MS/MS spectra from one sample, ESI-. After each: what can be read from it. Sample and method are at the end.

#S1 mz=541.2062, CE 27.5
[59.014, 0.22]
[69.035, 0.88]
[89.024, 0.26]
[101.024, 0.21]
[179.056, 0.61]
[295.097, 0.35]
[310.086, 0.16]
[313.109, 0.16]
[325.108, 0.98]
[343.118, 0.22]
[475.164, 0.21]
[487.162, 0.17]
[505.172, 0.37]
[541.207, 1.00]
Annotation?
Fragments with one fitting formula: 101.024 C4H5O3-, 89.024 C3H5O3-, 69.035 C4H5O-, 59.014 C2H3O2-. Possible markers: 89.024 (lactate).

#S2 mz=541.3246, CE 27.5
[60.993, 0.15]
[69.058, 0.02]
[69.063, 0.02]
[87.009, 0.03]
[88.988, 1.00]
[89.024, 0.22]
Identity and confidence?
Ranked ion formulas (unconfirmed): C26H45N4O8- (94% of fragment height). Fragments with one fitting formula: 89.024 C3H5O3-. Possible markers: 89.024 (lactate).

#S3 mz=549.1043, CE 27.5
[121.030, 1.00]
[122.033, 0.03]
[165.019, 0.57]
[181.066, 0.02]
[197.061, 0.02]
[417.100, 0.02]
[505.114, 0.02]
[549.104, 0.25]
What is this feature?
Tentatively O=C(O)c1ccc(C(=O)OCCOC(=O)c2ccc(C(=O)OCCOC(=O)c3ccc(C(=O)O)cc3)cc2)cc1 or a related isomer (C28H22O12, [M-H]-).
Candidates for C28H22O12 [M-H]-, with the chance of each: O=C(O)c1ccc(C(=O)OCCOC(=O)c2ccc(C(=O)OCCOC(=O)c3ccc(C(=O)O)cc3)cc2)cc1 38%; something else 62%
Annotated peaks: m/z 549.104 precursor; m/z 165.019 C8H5O4-; m/z 121.030 C7H5O2-

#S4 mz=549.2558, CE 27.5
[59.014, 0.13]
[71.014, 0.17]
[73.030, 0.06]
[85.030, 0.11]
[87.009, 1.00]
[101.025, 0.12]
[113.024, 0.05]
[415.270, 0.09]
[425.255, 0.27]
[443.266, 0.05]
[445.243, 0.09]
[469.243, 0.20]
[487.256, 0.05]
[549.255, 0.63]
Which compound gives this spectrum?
Best ion formula, uncertain: C25H41O13-.
Candidates for C25H42O13 [M-H]-, with the chance of each: CC1=CC(=O)CC(C)(C)C1(O)CCC(C)OC1OC(COC2OC(CO)C(O)C(O)C2O)C(O)C(O)C1O 14%; CC(=O)C1CC(OCC2OC(C(C)C)C(O)C(O)C2O)C(OC2OC(CO)C(O)C(O)C2O)CC1C(C)=O 8%; CCC1CCCC(OC2OC(CO)C(O)C3OC(C(=O)O)CCCOC23)C1OC1OC(C)C(O)C(O)C1O 5%; something else 73%
Annotated peaks: m/z 549.255 precursor; m/z 487.256 C24H39O10- loss of CH2O3; m/z 443.266 C23H39O8- loss of C2H2O5; m/z 425.255 C23H37O7- loss of C2H4O6; m/z 113.024 C5H5O3-; m/z 101.025 C4H5O3-; m/z 87.009 C3H3O3-; m/z 85.030 C4H5O2-; m/z 73.030 C3H5O2-; m/z 71.014 C3H3O2-; m/z 59.014 C2H3O2-

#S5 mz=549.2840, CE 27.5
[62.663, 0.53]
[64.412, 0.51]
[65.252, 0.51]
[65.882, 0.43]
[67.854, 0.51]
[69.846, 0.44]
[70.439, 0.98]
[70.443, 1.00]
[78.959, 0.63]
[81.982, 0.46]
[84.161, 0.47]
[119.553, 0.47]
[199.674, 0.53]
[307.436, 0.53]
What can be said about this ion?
Best ion formula, uncertain: C26H46O10P-. Some main peaks are unassigned, so the spectrum may be mixed.

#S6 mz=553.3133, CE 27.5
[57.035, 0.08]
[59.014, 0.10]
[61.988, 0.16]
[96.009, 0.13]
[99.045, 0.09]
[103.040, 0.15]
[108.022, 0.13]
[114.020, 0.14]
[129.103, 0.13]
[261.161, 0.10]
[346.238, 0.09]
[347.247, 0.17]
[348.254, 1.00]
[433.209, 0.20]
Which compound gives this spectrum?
Ranked ion formulas (unconfirmed): C28H45N2O9- (90% of fragment height). If C28H45N2O9-: peaks explained: 348.254 C21H34NO3-, 346.238 C21H32NO3-, 261.161 C15H21N2O2-, 129.103 C6H13N2O-, 114.020 C4H4NO3-, 103.040 C4H7O3-, 99.045 C5H7O2-, 96.009 C4H2NO2-, 59.014 C2H3O2-, 57.035 C3H5O-.

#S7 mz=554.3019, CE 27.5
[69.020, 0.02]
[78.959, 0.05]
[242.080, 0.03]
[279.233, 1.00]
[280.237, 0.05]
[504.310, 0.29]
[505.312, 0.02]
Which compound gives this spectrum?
Likely the lipid LPC 18:2 (C26H50NO7P, [M+Cl]-).
Annotated peaks: m/z 279.233 C18H31O2-

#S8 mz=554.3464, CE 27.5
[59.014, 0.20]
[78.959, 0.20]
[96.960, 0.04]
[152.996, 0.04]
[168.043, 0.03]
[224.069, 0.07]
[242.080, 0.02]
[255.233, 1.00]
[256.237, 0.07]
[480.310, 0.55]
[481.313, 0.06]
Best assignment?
Likely the lipid LPC 16:0 (C24H50NO7P, [M+CH3COO]-).
Annotated peaks: m/z 480.310 C23H47NO7P- loss of C3H6O2; m/z 255.233 C16H31O2-; m/z 224.069 C7H15NO5P-; m/z 152.996 C3H6O5P-; m/z 78.959 O3P-; m/z 59.014 C2H3O2-

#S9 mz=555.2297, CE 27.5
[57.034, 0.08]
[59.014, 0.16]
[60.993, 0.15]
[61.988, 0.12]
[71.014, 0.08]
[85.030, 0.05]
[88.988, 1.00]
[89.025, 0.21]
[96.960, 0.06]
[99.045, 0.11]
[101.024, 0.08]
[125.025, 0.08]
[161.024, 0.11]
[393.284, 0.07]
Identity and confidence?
Ranked ion formulas (unconfirmed): C36H31N2O4- (88% of fragment height). Fragments with one fitting formula: 125.025 C6H5O3-, 101.024 C4H5O3-, 99.045 C5H7O2-, 89.025 C3H5O3-, 71.014 C3H3O2-, 59.014 C2H3O2-, 57.034 C3H5O-. Possible markers: 89.025 (lactate).

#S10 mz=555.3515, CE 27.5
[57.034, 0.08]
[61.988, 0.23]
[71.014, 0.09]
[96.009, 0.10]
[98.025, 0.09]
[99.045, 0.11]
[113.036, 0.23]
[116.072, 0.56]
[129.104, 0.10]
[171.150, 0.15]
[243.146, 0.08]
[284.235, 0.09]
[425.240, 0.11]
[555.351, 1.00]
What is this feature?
Ranked ion formulas (unconfirmed): C26H47N6O7- (100% of fragment height). Fragments with one fitting formula: 171.150 C9H19N2O-, 129.104 C6H13N2O-, 116.072 C5H10NO2-, 113.036 C4H5N2O2-, 99.045 C5H7O2-, 98.025 C4H4NO2-, 96.009 C4H2NO2-, 71.014 C3H3O2-, 57.034 C3H5O-.

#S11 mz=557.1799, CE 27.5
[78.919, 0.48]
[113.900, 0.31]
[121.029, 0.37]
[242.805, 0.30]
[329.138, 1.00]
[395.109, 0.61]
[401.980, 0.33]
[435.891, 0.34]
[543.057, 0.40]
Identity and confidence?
Best ion formula, uncertain: C26H34ClO11-. Some main peaks are unassigned, so the spectrum may be mixed.

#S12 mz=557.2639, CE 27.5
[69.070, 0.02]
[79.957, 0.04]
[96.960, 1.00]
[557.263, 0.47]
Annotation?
Ion C24H45O12S-, likely [M-H]- of C24H46O12S; structure open. Class: Glycerolipids.
Candidates for C24H46O12S [M-H]-, with the chance of each: CCCCCCCCCCCCCCC(=O)OCC(O)COC1OC(CO)C(O)C(OS(=O)(=O)O)C1O (in silico) 11%; CCCCCCCCCCCCCOCC(COC1OC(CO)C(O)C(OS(=O)(=O)O)C1O)OC(C)=O 8%; CCCCCCCCCCCCOCC(COC1OC(CO)C(O)C(OS(=O)(=O)O)C1O)OC(=O)CC 5%; CCCCCCCCOCC(COC1OC(CO)C(O)C(OS(=O)(=O)O)C1O)OC(=O)CCCCCC 5%; CCCCCCCCCCCOCC(COC1OC(CO)C(O)C(OS(=O)(=O)O)C1O)OC(=O)CCC 4%; something else 67%
Annotated peaks: m/z 557.263 precursor; m/z 96.960 HO4S-

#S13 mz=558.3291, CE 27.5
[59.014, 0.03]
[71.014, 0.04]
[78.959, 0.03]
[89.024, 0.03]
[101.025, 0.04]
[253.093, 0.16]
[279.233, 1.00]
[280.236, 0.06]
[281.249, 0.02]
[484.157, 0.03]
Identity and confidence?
Ranked ion formulas (unconfirmed): C28H48NO10- (75% of fragment height). If C28H48NO10-: fragments: 279.233 C18H31O2-, 253.093 C9H17O8-.

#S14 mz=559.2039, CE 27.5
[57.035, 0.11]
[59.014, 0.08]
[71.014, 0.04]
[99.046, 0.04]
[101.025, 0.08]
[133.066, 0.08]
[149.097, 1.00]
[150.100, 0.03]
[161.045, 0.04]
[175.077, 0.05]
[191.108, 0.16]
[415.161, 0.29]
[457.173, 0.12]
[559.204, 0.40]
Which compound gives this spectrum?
Ion C25H35O14-, likely [M-H]- of C25H36O14; structure open.
Annotated peaks: m/z 559.204 precursor; m/z 457.173 C21H29O11- loss of C4H6O3; m/z 415.161 C19H27O10- loss of C6H8O4; m/z 191.108 C12H15O2-; m/z 175.077 C11H11O2-; m/z 149.097 C10H13O-; m/z 133.066 C9H9O-; m/z 101.025 C4H5O3-; m/z 99.046 C5H7O2-; m/z 71.014 C3H3O2-; m/z 59.014 C2H3O2-; m/z 57.035 C3H5O-

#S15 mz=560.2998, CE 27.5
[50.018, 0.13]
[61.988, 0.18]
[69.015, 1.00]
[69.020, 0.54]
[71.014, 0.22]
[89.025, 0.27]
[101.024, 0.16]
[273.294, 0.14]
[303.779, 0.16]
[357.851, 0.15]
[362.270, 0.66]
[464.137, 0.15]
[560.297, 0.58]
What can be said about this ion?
Fragments with one fitting formula: 89.025 C3H5O3-, 71.014 C3H3O2-. Possible markers: 89.025 (lactate).

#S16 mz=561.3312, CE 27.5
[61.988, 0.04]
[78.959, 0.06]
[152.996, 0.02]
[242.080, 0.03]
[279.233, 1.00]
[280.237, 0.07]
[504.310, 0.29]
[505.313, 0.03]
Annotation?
Best ion formula, uncertain: C27H50N2O8P-.
Candidates for C27H51N2O8P [M-H]-, with the chance of each: CCCCCC=CCC=CCCCCCCCC(=O)OCC(COP(=O)(O)OCCN(C)C)OC(=O)NC (in silico) 13%; something else 87%
Annotated peaks: m/z 504.310 C25H47NO7P- loss of C2H3NO; m/z 279.233 C18H31O2-; m/z 78.959 O3P-

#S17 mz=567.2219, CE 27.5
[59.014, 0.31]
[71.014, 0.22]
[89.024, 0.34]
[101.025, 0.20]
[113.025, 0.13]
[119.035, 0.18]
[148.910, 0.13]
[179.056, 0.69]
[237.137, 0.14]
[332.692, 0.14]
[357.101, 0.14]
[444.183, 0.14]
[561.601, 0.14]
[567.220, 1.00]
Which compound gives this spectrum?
Fragments with one fitting formula: 119.035 C4H7O4-, 113.025 C5H5O3-, 101.025 C4H5O3-, 89.024 C3H5O3-, 71.014 C3H3O2-, 59.014 C2H3O2-. Possible markers: 113.025 (hexuronic acid or hexose fragment), 89.024 (lactate).

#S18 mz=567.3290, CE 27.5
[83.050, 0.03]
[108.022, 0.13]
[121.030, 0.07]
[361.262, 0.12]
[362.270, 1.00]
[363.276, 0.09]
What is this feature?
Ranked ion formulas (unconfirmed): C29H47N2O9- (88% of fragment height). The first would be C29H48N2O9 as [M-H]-. If C29H47N2O9-: main product ions: 362.270 C22H36NO3-, 121.030 C7H5O2-.

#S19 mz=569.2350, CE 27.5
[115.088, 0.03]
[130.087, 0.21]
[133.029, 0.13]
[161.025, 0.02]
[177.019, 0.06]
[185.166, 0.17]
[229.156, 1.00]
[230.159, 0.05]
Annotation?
Ranked ion formulas (unconfirmed): C26H37N2O12- (84% of fragment height). The first would be C26H38N2O12 as [M-H]-. If C26H37N2O12-: fragment formulas: 229.156 C11H21N2O3-, 185.166 C10H21N2O-, 177.019 C9H5O4-, 133.029 C8H5O2-, 130.087 C6H12NO2-.

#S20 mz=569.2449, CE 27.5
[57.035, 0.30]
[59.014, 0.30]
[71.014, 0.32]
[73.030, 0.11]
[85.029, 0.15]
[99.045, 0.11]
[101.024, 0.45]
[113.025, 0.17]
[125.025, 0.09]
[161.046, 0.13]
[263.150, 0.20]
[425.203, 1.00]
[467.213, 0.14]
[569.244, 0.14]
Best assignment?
Best ion formula, uncertain: C24H41O15-.
Annotated peaks: m/z 569.244 precursor; m/z 467.213 C20H35O12- loss of C4H6O3; m/z 425.203 C18H33O11- loss of C6H8O4; m/z 263.150 C12H23O6-; m/z 161.046 C6H9O5-; m/z 125.025 C6H5O3-; m/z 113.025 C5H5O3-; m/z 101.024 C4H5O3-; m/z 99.045 C5H7O2-; m/z 85.029 C4H5O2-; m/z 73.030 C3H5O2-; m/z 71.014 C3H3O2-; m/z 59.014 C2H3O2-; m/z 57.035 C3H5O-

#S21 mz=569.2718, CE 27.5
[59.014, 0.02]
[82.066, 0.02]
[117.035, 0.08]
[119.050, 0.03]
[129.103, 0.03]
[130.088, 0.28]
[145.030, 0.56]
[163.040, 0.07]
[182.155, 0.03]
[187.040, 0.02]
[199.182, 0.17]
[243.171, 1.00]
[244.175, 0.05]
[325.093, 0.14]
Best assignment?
Ranked ion formulas (unconfirmed): C27H41N2O11- (89% of fragment height). The first would be C27H42N2O11 as [M-H]-. If C27H41N2O11-: assigned ions: 325.093 C15H17O8-, 243.171 C12H23N2O3-, 199.182 C11H23N2O-, 163.040 C9H7O3-, 145.030 C9H5O2-, 130.088 C6H12NO2-, 117.035 C8H5O-.

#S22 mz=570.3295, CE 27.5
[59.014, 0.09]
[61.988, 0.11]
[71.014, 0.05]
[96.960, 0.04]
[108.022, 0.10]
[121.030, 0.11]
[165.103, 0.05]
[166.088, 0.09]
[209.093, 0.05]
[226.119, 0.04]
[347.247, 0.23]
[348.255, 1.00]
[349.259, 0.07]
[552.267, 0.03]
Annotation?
Fragments with one fitting formula: 59.014 C2H3O2-.

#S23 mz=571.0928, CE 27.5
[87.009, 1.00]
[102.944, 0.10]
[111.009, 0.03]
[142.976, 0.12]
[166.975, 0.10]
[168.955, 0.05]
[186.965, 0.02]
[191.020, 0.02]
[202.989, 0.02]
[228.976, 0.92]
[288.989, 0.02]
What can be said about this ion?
Likely inorganic or metal-containing ion.

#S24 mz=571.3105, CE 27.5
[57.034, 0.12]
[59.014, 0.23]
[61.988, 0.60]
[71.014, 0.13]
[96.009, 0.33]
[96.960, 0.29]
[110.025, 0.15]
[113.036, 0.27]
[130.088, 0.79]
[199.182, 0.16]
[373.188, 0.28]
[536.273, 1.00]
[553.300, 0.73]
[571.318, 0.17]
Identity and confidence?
Ranked ion formulas (unconfirmed): C25H43N6O9- (95% of fragment height). If C25H43N6O9-: peaks explained: 553.300 C25H41N6O8-, 536.273 C25H38N5O8-, 373.188 C18H29O8-, 199.182 C11H23N2O-, 130.088 C6H12NO2-, 113.036 C4H5N2O2-, 110.025 C5H4NO2-, 96.009 C4H2NO2-, 71.014 C3H3O2-, 59.014 C2H3O2-, 57.034 C3H5O-. Precursor loses H2O to 553.300.

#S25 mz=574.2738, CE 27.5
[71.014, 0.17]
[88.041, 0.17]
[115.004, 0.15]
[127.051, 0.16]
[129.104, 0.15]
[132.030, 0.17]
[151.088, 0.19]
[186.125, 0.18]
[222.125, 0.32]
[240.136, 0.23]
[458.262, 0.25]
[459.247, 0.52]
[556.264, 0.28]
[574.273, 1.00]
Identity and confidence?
Best ion formula, uncertain: C24H40N5O11-.
Candidates for C24H41N5O11 [M-H]-, with the chance of each: CCC(C)C(N)C(=O)NC(CCC(=O)O)C(=O)NC(CO)C(=O)NC(CCC(=O)O)C(=O)NC(C(=O)O)C(C)C 7%; CCC(C)C(NC(=O)C(CCC(=O)O)NC(=O)C(CO)NC(=O)C(N)CC(C)C)C(=O)NC(CC(=O)O)C(=O)O (in silico) 4%; something else 89%
Annotated peaks: m/z 574.273 precursor; m/z 556.264 C24H38N5O10- loss of H2O; m/z 459.247 C20H35N4O8- loss of C4H5NO3; m/z 240.136 C11H18N3O3-; m/z 222.125 C11H16N3O2-; m/z 186.125 C8H16N3O2-; m/z 151.088 C8H11N2O-; m/z 132.030 C4H6NO4-; m/z 129.104 C6H13N2O-; m/z 127.051 C5H7N2O2-; m/z 115.004 C4H3O4-; m/z 88.041 C3H6NO2-; m/z 71.014 C3H3O2-

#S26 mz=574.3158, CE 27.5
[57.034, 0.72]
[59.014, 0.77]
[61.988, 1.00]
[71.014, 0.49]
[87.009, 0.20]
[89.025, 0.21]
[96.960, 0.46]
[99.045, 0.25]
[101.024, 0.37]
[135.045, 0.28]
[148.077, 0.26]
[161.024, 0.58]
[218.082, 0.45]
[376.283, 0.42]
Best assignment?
Fragments with one fitting formula: 101.024 C4H5O3-, 99.045 C5H7O2-, 89.025 C3H5O3-, 87.009 C3H3O3-, 71.014 C3H3O2-, 59.014 C2H3O2-, 57.034 C3H5O-. Possible markers: 89.025 (lactate).

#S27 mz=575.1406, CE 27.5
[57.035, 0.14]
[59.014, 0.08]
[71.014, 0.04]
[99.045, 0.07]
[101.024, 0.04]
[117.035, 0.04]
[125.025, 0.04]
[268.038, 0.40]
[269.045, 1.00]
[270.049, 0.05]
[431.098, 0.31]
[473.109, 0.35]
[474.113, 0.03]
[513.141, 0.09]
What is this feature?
Tentatively Chamaemeloside, CC(O)(CC(=O)O)CC(=O)OCC1OC(Oc2cc(O)c3c(=O)cc(-c4ccc(O)cc4)oc3c2)C(O)C(O)C1O or a related isomer (C27H28O14, [M-H]-).
Candidates for C27H28O14 [M-H]-, with the chance of each: Chamaemeloside, CC(O)(CC(=O)O)CC(=O)OCC1OC(Oc2cc(O)c3c(=O)cc(-c4ccc(O)cc4)oc3c2)C(O)C(O)C1O 35%; something else 65%
Annotated peaks: m/z 513.141 C26H25O11- loss of CH2O3; m/z 473.109 C23H21O11- loss of C4H6O3; m/z 431.098 C21H19O10- loss of C6H8O4; m/z 269.045 C15H9O5-; m/z 268.038 C15H8O5-•; m/z 125.025 C6H5O3-; m/z 101.024 C4H5O3-; m/z 99.045 C5H7O2-; m/z 71.014 C3H3O2-; m/z 59.014 C2H3O2-; m/z 57.035 C3H5O-

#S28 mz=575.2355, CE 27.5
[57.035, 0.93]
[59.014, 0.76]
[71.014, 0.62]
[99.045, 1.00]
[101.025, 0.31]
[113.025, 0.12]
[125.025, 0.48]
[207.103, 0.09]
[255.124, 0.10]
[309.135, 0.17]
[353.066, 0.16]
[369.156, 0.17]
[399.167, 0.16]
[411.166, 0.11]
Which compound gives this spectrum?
Ion C26H39O14-, likely [M-H]- of C26H40O14; structure open.
Annotated peaks: m/z 411.166 C20H27O9- loss of C6H12O5; m/z 399.167 C19H27O9- loss of C7H12O5; m/z 369.156 C18H25O8-; m/z 309.135 C16H21O6-; m/z 255.124 C13H19O5-; m/z 207.103 C12H15O3-; m/z 125.025 C6H5O3-; m/z 113.025 C5H5O3-; m/z 101.025 C4H5O3-; m/z 99.045 C5H7O2-; m/z 71.014 C3H3O2-; m/z 59.014 C2H3O2-; m/z 57.035 C3H5O-

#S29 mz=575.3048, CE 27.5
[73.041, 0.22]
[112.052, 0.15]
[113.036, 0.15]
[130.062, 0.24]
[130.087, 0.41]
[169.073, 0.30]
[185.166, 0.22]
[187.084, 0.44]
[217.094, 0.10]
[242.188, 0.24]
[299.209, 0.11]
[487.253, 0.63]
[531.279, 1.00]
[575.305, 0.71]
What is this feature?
Ranked ion formulas (unconfirmed): C24H43N6O10- (97% of fragment height). Fragments with one fitting formula: 169.073 C6H9N4O2-, 130.087 C6H12NO2-, 113.036 C4H5N2O2-, 112.052 C4H6N3O-, 73.041 C2H5N2O-.
